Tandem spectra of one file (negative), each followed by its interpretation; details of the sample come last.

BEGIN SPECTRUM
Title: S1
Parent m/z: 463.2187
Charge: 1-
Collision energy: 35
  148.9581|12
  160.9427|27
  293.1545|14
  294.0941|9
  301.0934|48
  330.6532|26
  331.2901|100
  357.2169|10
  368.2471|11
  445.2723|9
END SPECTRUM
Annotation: Best ion formula, uncertain: C21H35O11-. This scan alone may not settle the call. Some main peaks are unassigned, so the spectrum may be mixed. Retention 2487 s.

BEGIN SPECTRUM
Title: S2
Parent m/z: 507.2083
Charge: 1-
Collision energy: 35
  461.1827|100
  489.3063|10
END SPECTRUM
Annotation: Best ion formula, uncertain: C22H35O13-. This scan alone may not settle the call. Some main peaks are unassigned, so the spectrum may be mixed. Retention 2488 s.

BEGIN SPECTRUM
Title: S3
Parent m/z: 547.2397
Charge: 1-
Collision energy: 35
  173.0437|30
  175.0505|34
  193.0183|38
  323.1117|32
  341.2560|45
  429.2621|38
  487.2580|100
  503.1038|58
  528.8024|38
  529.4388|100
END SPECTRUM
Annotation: Best ion formula, uncertain: C25H39O13-. This scan alone may not settle the call. Some main peaks are unassigned, so the spectrum may be mixed. Retention 2489 s.

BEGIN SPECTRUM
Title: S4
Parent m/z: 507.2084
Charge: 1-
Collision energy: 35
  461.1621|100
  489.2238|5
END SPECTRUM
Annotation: Best ion formula, uncertain: C22H35O13-. This scan alone may not settle the call. Retention 2490 s.

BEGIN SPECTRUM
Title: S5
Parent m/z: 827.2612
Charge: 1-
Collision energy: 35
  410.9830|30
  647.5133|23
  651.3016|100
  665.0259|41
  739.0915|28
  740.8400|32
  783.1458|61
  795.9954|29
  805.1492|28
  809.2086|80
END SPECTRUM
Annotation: Best ion formula, uncertain: C37H47O21-. Some main peaks are unassigned, so the spectrum may be mixed. Retention 2496 s.

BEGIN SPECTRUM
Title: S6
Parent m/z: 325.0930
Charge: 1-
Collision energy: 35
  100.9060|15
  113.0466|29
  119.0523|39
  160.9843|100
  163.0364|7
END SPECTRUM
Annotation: Best ion formula, uncertain: C15H17O8-. This scan alone may not settle the call. Some main peaks are unassigned, so the spectrum may be mixed. Retention 2501 s.

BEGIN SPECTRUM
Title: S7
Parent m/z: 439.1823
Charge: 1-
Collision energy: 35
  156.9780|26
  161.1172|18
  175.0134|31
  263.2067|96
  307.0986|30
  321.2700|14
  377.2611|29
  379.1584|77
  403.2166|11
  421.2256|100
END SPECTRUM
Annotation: Best ion formula, uncertain: C18H31O12-. Some main peaks are unassigned, so the spectrum may be mixed. Retention 2507 s.

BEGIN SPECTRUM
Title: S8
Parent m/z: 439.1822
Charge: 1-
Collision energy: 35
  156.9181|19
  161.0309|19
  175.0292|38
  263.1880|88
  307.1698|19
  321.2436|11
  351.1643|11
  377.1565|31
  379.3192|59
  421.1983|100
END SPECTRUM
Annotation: Best ion formula, uncertain: C18H31O12-. This scan alone may not settle the call. Some main peaks are unassigned, so the spectrum may be mixed. Retention 2508 s.

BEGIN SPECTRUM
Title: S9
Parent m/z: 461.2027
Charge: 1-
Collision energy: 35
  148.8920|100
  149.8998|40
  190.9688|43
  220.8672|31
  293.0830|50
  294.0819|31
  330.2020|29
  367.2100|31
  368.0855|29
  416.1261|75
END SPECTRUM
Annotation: Best ion formula, uncertain: C21H33O11-. Some main peaks are unassigned, so the spectrum may be mixed. Retention 2509 s.

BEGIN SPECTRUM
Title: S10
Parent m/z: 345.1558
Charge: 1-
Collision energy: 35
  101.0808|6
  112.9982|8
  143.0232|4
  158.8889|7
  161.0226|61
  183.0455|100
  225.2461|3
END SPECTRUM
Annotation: Formula candidates: C17H21N4O4-, score 0.09. Retention 2512 s.

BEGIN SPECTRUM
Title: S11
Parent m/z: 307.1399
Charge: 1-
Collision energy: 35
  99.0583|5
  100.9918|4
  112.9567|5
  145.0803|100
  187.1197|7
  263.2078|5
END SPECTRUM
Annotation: Best ion formula, uncertain: C13H23O8-. This scan alone may not settle the call. Some main peaks are unassigned, so the spectrum may be mixed. Retention 2515 s.

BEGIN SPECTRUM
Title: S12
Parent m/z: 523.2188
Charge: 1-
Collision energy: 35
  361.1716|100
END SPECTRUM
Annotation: Best ion formula, uncertain: C26H35O11-. Retention 2518 s.

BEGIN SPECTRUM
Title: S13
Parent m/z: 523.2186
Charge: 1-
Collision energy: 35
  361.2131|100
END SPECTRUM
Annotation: Best ion formula, uncertain: C26H35O11-. This scan alone may not settle the call. Some main peaks are unassigned, so the spectrum may be mixed. Retention 2522 s.

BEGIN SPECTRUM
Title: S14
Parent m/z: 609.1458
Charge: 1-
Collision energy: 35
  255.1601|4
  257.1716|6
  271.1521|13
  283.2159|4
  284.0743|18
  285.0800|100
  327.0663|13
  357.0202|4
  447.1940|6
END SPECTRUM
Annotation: Best ion formula, uncertain: C27H29O16-. This scan alone may not settle the call. Retention 2524 s.

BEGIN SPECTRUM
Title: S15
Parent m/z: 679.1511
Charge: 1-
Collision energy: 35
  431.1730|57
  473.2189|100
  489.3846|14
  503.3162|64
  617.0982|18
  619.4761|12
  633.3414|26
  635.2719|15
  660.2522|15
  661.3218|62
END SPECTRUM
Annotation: Best ion formula, uncertain: C30H31O18-. Some main peaks are unassigned, so the spectrum may be mixed. Retention 2525 s.

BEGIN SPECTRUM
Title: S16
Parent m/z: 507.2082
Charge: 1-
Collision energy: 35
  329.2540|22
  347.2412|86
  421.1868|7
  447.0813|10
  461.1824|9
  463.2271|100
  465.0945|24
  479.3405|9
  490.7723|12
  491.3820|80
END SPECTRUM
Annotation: Best ion formula, uncertain: C22H35O13-. Some main peaks are unassigned, so the spectrum may be mixed. Retention 2525 s.

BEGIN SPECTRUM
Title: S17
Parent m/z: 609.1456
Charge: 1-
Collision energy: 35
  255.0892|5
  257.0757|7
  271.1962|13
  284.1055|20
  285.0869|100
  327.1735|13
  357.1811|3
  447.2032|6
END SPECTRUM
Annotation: Best ion formula, uncertain: C27H29O16-. This scan alone may not settle the call. Some main peaks are unassigned, so the spectrum may be mixed. Retention 2527 s.

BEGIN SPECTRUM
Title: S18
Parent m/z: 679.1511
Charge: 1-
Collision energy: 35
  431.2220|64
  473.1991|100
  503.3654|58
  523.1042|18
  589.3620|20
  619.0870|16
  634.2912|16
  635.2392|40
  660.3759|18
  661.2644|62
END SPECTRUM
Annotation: Best ion formula, uncertain: C30H31O18-. Some main peaks are unassigned, so the spectrum may be mixed. Retention 2527 s.

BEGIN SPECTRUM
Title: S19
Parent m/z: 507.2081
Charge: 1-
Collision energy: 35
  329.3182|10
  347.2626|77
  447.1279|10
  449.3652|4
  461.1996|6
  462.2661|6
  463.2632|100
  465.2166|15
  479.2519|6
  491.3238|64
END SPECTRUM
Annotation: Best ion formula, uncertain: C22H35O13-. Some main peaks are unassigned, so the spectrum may be mixed. Retention 2527 s.

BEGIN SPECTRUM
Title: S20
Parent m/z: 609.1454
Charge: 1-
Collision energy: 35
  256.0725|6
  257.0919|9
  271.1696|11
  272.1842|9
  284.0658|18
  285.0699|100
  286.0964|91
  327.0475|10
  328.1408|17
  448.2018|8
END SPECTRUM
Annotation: Best ion formula, uncertain: C27H29O16-. This scan alone may not settle the call. Retention 2530 s.

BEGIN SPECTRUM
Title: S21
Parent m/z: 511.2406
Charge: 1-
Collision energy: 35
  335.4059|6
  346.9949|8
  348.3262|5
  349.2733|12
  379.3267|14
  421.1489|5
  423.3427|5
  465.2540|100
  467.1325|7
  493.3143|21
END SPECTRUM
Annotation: Best ion formula, uncertain: C22H39O13-. This scan alone may not settle the call. Some main peaks are unassigned, so the spectrum may be mixed. Retention 2531 s.

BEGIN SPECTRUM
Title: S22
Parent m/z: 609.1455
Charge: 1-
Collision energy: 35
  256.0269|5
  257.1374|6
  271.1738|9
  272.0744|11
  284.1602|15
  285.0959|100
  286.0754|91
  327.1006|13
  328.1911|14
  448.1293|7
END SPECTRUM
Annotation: Composition C27H29O16-; not identified further. This scan alone may not settle the call. Retention 2533 s.

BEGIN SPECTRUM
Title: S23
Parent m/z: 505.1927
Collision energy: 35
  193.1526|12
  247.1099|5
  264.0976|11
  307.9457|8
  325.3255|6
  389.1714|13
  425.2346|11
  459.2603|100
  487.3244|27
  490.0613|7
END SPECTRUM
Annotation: Best ion formula, uncertain: C22H33O13-. This scan alone may not settle the call. Some main peaks are unassigned, so the spectrum may be mixed. Retention 2544 s.

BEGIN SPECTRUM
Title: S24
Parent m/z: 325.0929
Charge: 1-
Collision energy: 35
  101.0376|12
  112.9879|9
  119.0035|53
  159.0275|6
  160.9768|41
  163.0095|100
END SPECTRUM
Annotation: Best ion formula, uncertain: C15H17O8-. Some main peaks are unassigned, so the spectrum may be mixed. Retention 2545 s.

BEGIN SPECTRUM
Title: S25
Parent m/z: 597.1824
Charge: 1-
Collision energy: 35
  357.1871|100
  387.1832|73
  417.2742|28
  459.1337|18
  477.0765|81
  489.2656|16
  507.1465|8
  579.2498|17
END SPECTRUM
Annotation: Best ion formula, uncertain: C27H33O15-. This scan alone may not settle the call. Retention 2545 s.

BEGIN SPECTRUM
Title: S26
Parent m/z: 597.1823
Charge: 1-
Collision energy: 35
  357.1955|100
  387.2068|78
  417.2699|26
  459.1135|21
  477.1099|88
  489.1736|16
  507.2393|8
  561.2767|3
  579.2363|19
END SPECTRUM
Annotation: Best ion formula, uncertain: C27H33O15-. This scan alone may not settle the call. Some main peaks are unassigned, so the spectrum may be mixed. Retention 2547 s.

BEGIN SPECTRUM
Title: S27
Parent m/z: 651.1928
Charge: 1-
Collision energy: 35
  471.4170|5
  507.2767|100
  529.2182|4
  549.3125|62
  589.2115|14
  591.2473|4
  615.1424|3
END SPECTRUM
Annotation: Best ion formula, uncertain: C30H35O16-. This scan alone may not settle the call. Some main peaks are unassigned, so the spectrum may be mixed. Retention 2549 s.

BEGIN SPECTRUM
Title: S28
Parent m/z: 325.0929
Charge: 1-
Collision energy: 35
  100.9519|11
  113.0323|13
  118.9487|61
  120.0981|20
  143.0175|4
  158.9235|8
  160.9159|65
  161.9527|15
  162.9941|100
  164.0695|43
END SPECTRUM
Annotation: Best ion formula, uncertain: C15H17O8-. Another ion of the same compound would help confirm this. Some main peaks are unassigned, so the spectrum may be mixed. Retention 2550 s.

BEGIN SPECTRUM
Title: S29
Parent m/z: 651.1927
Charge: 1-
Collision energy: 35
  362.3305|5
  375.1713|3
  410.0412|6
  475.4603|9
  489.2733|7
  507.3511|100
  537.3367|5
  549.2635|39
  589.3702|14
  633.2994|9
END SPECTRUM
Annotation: Best ion formula, uncertain: C30H35O16-. Some main peaks are unassigned, so the spectrum may be mixed. Retention 2551 s.

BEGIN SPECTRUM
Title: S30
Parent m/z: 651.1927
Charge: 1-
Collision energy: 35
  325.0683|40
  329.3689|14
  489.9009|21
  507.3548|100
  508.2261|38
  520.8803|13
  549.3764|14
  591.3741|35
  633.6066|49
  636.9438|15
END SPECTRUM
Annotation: Best ion formula, uncertain: C30H35O16-. Some main peaks are unassigned, so the spectrum may be mixed. Retention 2552 s.

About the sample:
Listed for the study as a whole: Petroselinum crispum, blank sample
Instrument: LTQ-FT (Thermo Fisher Scientific)
Run details: treatment: greenhouse grown, 15N labeled; tissue: shoot; cultivar: Paramount
Study: LC-MS analysis of parsley
Repository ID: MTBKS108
